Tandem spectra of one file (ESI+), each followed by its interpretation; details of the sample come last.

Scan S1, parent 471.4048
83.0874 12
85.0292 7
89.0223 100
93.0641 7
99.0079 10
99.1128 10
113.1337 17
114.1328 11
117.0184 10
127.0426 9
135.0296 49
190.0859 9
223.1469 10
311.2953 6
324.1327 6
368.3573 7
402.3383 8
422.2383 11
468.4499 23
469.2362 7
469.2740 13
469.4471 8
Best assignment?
Ion formula probably C28H55O5+. RT = 518 s.
Assigned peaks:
m/z 311.2953 C20H39O2+
m/z 135.0296 C4H7O5+
m/z 117.0184 C4H5O4+
m/z 99.0079 C4H3O3+
m/z 89.0223 C3H5O3+
m/z 85.0292 C4H5O2+
Chance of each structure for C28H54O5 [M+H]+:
didodecyl 2-hydroxybutanedioate, CCCCCCCCCCCCOC(=O)CC(O)C(=O)OCCCCCCCCCCCC 0.13
bis(2-butyloctyl) 2-hydroxybutanedioate, CCCCCCC(CCCC)COC(=O)CC(O)C(=O)OCC(CCCC)CCCCCC 0.06
hexadecyl 2-[2-oxo-2-(2,4,4-trimethylpentoxy)ethoxy]acetate, CCCCCCCCCCCCCCCCOC(=O)COCC(=O)OCC(C)CC(C)(C)C 0.03
other 0.78

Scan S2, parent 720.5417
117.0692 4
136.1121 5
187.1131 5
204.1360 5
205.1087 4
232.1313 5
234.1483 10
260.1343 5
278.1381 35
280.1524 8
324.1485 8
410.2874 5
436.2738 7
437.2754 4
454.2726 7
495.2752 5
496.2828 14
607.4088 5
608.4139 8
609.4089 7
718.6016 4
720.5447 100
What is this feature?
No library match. No formula scored well. RT = 518 s

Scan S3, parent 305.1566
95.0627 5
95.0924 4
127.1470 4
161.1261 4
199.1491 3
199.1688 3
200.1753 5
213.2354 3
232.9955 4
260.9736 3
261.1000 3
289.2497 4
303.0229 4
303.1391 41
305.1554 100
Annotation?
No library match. Ranked ion formulas (unconfirmed): C18H25O2S+ (39% of fragment height). RT = 516 s

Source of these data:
Acquired on: maXis
Run type: blank
Study: AMG 500 09202016
Keywords: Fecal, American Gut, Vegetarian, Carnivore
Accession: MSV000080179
